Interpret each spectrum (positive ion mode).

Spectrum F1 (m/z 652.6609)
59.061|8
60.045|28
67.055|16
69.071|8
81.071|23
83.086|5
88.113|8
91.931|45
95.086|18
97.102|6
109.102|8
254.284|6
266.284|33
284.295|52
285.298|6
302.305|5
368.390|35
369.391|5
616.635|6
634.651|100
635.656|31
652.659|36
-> Likely the lipid Cer 42:0;O2 (C42H85NO3, [M+H]+). RT 15.2 min.
Peak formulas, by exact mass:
  60.045 C2H6NO+
  67.055 C5H7+
  69.071 C5H9+
  81.071 C6H9+
  83.086 C6H11+
  88.113 C5H14N+
  95.086 C7H11+
  97.102 C7H13+
  109.102 C8H13+
  254.284 C17H36N+
  266.284 C18H36N+
  284.295 C18H38NO+
  368.390 C24H50NO+
  634.651 C42H84NO2+ loss of H2O
  652.659 precursor

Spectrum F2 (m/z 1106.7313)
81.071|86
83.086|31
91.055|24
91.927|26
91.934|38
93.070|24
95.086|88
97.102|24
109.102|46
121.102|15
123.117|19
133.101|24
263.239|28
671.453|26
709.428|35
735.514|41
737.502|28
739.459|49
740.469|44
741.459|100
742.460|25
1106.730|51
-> Low-mass fragments fit 123.117 C9H15+, 121.102 C9H13+, 109.102 C8H13+, 97.102 C7H13+, 95.086 C7H11+, 93.070 C7H9+, 91.055 C7H7+, 83.086 C6H11+, 81.071 C6H9+. RT 15.2 min.

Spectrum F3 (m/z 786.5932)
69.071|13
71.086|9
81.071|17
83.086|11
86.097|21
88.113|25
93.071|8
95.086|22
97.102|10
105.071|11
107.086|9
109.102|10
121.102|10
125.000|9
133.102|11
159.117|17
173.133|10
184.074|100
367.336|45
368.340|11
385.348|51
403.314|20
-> Low-mass fragments fit 159.117 C12H15+, 133.102 C10H13+, 121.102 C9H13+, 109.102 C8H13+, 107.086 C8H11+, 105.071 C8H9+, 97.102 C7H13+, 95.086 C7H11+, 93.071 C7H9+, 88.113 C5H14N+, 86.097 C5H12N+, 83.086 C6H11+, 81.071 C6H9+, 71.086 C5H11+, 69.071 C5H9+. RT 15.1 min.

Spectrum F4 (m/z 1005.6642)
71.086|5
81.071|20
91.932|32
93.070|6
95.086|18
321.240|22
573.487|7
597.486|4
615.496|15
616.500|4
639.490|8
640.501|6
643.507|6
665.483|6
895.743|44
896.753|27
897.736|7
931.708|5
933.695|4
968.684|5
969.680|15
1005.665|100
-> Low-mass fragments fit 95.086 C7H11+, 93.070 C7H9+, 81.071 C6H9+, 71.086 C5H11+. RT 15.1 min.

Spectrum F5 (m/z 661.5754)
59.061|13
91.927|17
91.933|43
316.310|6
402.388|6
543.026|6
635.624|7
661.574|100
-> Ion formula C40H78NaO5+; adduct and structure open. Another ion of the same compound would help confirm this. RT 15.2 min.

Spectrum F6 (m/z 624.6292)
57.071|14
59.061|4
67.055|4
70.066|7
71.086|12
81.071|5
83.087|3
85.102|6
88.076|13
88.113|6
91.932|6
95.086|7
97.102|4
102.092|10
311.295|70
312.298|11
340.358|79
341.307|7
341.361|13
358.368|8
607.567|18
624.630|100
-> Tentatively 2-[2-hydroxyethyl(octadecyl)amino]ethyl octadecanoate, CCCCCCCCCCCCCCCCCCN(CCO)CCOC(=O)CCCCCCCCCCCCCCCCC or a related isomer (C40H81NO3, [M+H]+). RT 15.0 min.
Peak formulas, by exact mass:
  57.071 C4H9+
  67.055 C5H7+
  70.066 C4H8N+
  71.086 C5H11+
  81.071 C6H9+
  83.087 C6H11+
  85.102 C6H13+
  88.076 C4H10NO+
  88.113 C5H14N+
  95.086 C7H11+
  97.102 C7H13+
  102.092 C5H12NO+
  311.295 C20H39O2+
  340.358 C22H46NO+
  341.307 C21H41O3+
  358.368 C22H48NO2+
  624.630 precursor
Chance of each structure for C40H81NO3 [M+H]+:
  2-[2-hydroxyethyl(octadecyl)amino]ethyl octadecanoate, CCCCCCCCCCCCCCCCCCN(CCO)CCOC(=O)CCCCCCCCCCCCCCCCC 0.68
  something else 0.32

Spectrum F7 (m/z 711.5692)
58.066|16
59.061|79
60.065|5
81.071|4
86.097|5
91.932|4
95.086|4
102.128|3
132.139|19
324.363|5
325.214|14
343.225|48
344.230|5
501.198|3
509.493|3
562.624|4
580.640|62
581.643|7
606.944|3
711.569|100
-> Ion formula probably C47H76NaO3+. Much of the strong signal is not assigned to this ion. RT 15.0 min.

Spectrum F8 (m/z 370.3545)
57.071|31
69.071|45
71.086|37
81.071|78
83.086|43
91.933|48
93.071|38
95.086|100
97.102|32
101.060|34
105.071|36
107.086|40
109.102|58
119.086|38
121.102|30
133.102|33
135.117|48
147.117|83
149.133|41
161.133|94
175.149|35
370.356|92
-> Low-mass fragments fit 149.133 C11H17+, 147.117 C11H15+, 135.117 C10H15+, 133.102 C10H13+, 121.102 C9H13+, 119.086 C9H11+, 109.102 C8H13+, 107.086 C8H11+, 105.071 C8H9+, 97.102 C7H13+, 95.086 C7H11+, 93.071 C7H9+, 83.086 C6H11+, 81.071 C6H9+, 71.086 C5H11+, 69.071 C5H9+, 57.071 C4H9+. RT 15.2 min.

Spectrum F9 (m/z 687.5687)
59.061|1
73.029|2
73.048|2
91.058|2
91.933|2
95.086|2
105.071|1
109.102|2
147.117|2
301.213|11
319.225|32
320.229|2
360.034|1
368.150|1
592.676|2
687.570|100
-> Ion formula probably C45H76NaO3+. RT 15.1 min.
Peak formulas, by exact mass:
  73.029 C3H5O2+
  95.086 C7H11+
  105.071 C8H9+
  109.102 C8H13+
  147.117 C11H15+
  319.225 C18H32NaO3+
  687.570 precursor

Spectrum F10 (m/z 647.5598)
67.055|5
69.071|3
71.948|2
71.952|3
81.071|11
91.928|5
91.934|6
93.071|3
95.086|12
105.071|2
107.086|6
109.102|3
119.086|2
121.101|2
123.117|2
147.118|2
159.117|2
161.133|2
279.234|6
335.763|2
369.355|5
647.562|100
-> Ion formula probably C39H76NaO5+. RT 15.1 min.
Peak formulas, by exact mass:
  67.055 C5H7+
  69.071 C5H9+
  81.071 C6H9+
  93.071 C7H9+
  95.086 C7H11+
  105.071 C8H9+
  107.086 C8H11+
  109.102 C8H13+
  119.086 C9H11+
  121.101 C9H13+
  123.117 C9H15+
  147.118 C11H15+
  159.117 C12H15+
  161.133 C12H17+
  279.234 C18H31O2+
  647.562 precursor

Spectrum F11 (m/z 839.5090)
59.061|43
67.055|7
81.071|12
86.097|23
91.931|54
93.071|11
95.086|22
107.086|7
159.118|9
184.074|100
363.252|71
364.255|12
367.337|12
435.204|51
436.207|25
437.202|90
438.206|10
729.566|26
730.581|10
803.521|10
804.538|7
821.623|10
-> Low-mass fragments fit 159.118 C12H15+, 107.086 C8H11+, 95.086 C7H11+, 93.071 C7H9+, 86.097 C5H12N+, 81.071 C6H9+, 67.055 C5H7+, 59.061 C2H7N2+. RT 15.1 min.

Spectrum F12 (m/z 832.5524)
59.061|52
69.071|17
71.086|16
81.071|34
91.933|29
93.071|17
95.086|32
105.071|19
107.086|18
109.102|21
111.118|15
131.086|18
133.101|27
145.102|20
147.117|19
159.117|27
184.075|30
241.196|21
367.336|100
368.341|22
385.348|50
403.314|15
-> Low-mass fragments fit 145.102 C11H13+, 131.086 C10H11+, 111.118 C8H15+, 109.102 C8H13+, 107.086 C8H11+, 105.071 C8H9+, 95.086 C7H11+, 93.071 C7H9+, 81.071 C6H9+, 71.086 C5H11+, 69.071 C5H9+, 59.061 C2H7N2+. RT 15.1 min.

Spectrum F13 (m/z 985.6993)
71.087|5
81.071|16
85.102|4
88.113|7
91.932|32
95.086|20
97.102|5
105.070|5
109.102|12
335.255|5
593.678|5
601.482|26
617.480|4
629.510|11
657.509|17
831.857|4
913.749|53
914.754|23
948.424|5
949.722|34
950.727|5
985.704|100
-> Neutral losses: HCl to 949.722. Low-mass fragments fit 109.102 C8H13+, 105.070 C8H9+, 97.102 C7H13+, 95.086 C7H11+, 88.113 C5H14N+, 85.102 C6H13+, 81.071 C6H9+, 71.087 C5H11+. RT 15.2 min.

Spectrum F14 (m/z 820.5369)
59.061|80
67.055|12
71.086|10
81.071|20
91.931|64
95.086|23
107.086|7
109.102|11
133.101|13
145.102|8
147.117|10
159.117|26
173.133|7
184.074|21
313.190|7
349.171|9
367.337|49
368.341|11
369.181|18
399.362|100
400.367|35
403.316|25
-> Low-mass fragments fit 173.133 C13H17+, 159.117 C12H15+, 147.117 C11H15+, 145.102 C11H13+, 133.101 C10H13+, 109.102 C8H13+, 107.086 C8H11+, 95.086 C7H11+, 81.071 C6H9+, 71.086 C5H11+, 67.055 C5H7+, 59.061 C2H7N2+. RT 15.1 min.

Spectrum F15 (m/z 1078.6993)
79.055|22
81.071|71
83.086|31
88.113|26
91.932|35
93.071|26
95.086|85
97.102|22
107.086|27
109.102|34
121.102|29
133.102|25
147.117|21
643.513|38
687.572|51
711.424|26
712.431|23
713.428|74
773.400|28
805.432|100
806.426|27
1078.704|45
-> Low-mass fragments fit 147.117 C11H15+, 133.102 C10H13+, 121.102 C9H13+, 109.102 C8H13+, 107.086 C8H11+, 97.102 C7H13+, 95.086 C7H11+, 93.071 C7H9+, 88.113 C5H14N+, 83.086 C6H11+, 81.071 C6H9+, 79.055 C6H7+. RT 15.1 min.

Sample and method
Organism or sample type: Homo sapiens
MS platform: Q-Exactive
Preparation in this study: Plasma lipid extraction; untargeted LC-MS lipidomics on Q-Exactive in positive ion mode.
Material: plasma
Method: positive mode LC-MS, Q-Exactive
Clinical group: normal control
Dataset: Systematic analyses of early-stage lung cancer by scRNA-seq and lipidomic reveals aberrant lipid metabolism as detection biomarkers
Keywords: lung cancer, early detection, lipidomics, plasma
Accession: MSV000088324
